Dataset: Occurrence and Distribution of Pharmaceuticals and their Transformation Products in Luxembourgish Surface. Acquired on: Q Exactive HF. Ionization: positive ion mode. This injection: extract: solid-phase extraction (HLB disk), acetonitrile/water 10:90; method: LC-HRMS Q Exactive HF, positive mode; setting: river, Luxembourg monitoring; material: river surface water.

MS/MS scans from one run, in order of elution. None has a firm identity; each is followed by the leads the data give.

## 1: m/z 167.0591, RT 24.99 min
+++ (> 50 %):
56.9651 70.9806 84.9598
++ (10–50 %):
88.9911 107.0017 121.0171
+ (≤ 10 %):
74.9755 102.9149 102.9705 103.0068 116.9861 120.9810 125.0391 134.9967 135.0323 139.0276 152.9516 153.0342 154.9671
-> Probably not a sample metabolite as such: calcium adduct ion, CaC4H15O4+. This scan alone may not settle the call. (p = 0.79)

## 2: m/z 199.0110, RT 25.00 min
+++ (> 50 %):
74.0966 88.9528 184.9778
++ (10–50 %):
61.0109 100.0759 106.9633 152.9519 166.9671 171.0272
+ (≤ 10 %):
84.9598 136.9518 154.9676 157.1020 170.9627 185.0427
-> Reads as inorganic or metal-containing ion. (p = 0.80)

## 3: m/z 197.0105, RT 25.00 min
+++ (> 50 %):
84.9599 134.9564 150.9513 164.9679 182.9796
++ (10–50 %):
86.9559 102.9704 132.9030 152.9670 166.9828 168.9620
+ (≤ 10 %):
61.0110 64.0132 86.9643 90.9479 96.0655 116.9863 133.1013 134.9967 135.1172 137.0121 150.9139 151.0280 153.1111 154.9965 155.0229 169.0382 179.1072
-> Reads as inorganic or metal-containing ion. (p = 0.80)

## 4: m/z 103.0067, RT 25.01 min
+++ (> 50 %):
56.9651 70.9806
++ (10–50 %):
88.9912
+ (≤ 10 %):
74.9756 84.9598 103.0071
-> Probably not a sample metabolite as such: calcium adduct ion, CaC2H7O2+. (p = 0.87)

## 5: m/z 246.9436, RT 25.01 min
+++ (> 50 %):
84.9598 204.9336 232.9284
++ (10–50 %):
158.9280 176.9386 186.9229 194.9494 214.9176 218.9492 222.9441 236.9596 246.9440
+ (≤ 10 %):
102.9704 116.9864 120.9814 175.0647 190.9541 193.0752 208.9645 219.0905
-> Reads as inorganic or metal-containing ion. (p = 0.80)

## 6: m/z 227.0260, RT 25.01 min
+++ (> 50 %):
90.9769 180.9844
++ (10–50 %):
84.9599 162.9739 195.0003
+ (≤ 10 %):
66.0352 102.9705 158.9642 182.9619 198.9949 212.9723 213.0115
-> Reads as inorganic or metal-containing ion. (p = 0.80)

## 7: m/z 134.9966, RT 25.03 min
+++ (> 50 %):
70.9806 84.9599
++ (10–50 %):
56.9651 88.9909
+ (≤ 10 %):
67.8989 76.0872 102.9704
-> Reads as inorganic or metal-containing ion. (p = 0.80)

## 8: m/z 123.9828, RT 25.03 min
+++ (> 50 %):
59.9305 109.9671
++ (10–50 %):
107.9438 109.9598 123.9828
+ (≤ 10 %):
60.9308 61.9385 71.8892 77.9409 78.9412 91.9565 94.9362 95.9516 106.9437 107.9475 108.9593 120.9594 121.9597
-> Reads as inorganic or metal-containing ion. (p = 0.80)
